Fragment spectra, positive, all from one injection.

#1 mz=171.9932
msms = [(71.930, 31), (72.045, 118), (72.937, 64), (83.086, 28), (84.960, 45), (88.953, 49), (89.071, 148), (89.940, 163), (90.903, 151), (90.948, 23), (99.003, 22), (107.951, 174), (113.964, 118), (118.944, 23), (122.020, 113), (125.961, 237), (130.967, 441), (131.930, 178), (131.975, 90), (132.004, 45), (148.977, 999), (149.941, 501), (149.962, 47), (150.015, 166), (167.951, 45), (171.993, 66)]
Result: Likely inorganic or metal-containing ion. Estimated probability 0.80. Retention 0.1 min.

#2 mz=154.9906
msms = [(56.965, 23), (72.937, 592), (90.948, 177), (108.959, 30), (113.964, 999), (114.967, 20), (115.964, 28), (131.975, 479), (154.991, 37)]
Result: Likely inorganic or metal-containing ion. Estimated probability 0.80. Retention 0.1 min.

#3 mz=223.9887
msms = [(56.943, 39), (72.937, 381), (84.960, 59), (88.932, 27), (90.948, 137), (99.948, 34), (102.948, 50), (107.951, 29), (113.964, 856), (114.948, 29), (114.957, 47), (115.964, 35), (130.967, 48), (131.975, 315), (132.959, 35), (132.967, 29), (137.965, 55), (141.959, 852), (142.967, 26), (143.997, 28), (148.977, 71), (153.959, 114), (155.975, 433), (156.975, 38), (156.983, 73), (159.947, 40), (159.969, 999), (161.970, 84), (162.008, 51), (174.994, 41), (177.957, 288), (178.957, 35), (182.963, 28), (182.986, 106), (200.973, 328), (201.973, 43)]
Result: Likely inorganic or metal-containing ion. Estimated probability 0.80. Retention 0.1 min.

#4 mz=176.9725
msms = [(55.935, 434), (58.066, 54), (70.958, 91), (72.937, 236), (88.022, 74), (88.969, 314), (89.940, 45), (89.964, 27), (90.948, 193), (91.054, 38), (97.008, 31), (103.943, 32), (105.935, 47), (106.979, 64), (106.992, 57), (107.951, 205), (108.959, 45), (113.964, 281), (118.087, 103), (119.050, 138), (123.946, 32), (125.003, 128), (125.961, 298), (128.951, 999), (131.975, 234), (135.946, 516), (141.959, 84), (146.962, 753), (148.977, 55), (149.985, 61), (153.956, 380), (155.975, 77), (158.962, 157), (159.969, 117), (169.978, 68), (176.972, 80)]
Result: Likely inorganic or metal-containing ion. Estimated probability 0.80. Retention 0.1 min.

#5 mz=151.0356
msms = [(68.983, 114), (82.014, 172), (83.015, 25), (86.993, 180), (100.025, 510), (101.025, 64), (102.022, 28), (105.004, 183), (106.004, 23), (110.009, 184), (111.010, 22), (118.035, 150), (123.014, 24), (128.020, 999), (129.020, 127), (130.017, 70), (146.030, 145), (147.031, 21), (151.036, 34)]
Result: Reads as magnesium adduct ion (MgC5H7N2O2+). Estimated probability 0.79. Retention 0.2 min.

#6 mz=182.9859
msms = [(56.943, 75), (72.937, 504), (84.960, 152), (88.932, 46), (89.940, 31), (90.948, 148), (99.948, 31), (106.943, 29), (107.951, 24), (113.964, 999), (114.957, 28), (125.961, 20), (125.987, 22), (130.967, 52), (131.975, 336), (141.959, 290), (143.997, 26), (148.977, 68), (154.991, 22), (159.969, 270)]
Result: Likely inorganic or metal-containing ion. Estimated probability 0.80. Retention 0.1 min.

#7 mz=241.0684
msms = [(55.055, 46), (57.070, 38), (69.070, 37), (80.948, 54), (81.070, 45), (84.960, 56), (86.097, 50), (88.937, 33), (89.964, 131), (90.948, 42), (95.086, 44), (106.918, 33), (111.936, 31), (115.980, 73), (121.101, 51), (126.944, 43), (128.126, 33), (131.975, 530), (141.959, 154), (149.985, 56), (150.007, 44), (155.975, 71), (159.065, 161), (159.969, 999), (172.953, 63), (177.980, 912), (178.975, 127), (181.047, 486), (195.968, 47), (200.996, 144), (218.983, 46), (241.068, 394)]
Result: Ion formula C9H14NaO6+; adduct and structure open. Some main peaks are unassigned, so the spectrum may be mixed. Retention 0.2 min.

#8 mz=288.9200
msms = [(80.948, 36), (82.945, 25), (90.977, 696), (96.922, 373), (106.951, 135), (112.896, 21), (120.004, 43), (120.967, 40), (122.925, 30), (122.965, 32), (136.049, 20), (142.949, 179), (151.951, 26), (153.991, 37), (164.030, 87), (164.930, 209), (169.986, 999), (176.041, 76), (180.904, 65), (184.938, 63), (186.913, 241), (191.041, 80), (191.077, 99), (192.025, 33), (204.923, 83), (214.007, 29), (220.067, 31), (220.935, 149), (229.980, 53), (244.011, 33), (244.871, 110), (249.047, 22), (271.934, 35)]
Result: Likely inorganic or metal-containing ion. Estimated probability 0.80. Retention 0.2 min.

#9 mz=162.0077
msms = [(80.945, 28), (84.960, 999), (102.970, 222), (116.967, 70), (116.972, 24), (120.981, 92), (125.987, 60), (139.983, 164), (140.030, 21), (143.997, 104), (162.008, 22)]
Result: Likely inorganic or metal-containing ion. Estimated probability 0.80. Retention 0.1 min.

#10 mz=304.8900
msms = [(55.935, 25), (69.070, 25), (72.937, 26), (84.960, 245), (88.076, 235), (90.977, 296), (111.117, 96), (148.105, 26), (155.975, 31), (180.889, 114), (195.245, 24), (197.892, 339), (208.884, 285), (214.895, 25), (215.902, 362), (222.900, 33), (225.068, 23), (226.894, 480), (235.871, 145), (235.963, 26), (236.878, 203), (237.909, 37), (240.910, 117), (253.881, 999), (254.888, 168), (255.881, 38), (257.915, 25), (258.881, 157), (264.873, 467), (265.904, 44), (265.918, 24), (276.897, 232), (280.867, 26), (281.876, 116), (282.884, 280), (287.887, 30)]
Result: Likely inorganic or metal-containing ion. Estimated probability 0.80. Retention 0.1 min.

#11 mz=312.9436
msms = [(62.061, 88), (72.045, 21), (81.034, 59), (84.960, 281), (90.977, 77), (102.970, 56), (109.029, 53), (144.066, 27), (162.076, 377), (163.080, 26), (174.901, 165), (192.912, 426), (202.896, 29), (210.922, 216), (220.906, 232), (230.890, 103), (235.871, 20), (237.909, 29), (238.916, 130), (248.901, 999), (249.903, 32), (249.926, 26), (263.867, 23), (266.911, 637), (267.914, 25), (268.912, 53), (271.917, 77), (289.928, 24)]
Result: Likely inorganic or metal-containing ion. Estimated probability 0.80. Retention 0.2 min.

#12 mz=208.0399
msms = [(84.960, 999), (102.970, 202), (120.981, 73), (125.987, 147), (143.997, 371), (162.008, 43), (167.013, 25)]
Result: Reads as calcium adduct ion (CaC7H10N3O2+). Estimated probability 0.80. Retention 0.1 min.

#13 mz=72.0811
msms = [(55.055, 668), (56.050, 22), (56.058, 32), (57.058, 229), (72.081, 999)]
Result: Ion C4H10N+, likely [M+H]+ of C4H9N; structure open. Estimated probability 0.86. Retention 0.1 min.
Fragment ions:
  55.055 C4H7+ loss of NH3
  72.081 C4H10N+ precursor

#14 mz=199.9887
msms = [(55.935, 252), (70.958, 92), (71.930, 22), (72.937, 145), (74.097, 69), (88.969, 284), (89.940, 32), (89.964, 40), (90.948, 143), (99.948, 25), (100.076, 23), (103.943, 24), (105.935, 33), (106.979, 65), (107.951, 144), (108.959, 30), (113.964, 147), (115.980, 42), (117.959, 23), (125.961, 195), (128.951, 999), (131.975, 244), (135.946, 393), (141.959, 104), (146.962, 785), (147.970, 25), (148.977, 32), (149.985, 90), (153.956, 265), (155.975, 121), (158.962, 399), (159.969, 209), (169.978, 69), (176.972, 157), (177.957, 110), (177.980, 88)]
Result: Likely inorganic or metal-containing ion. Estimated probability 0.80. Retention 0.1 min.

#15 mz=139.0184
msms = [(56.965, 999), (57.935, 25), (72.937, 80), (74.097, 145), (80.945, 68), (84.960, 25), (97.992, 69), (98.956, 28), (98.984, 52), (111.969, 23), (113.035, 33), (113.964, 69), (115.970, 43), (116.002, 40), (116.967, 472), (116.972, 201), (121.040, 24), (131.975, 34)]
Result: Likely inorganic or metal-containing ion. Estimated probability 0.80. Retention 0.1 min.

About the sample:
Organism or sample type: Mus musculus
Mass spectrometer: Q Exactive
Study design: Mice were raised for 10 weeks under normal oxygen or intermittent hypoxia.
Material: pulmonary artery
Project: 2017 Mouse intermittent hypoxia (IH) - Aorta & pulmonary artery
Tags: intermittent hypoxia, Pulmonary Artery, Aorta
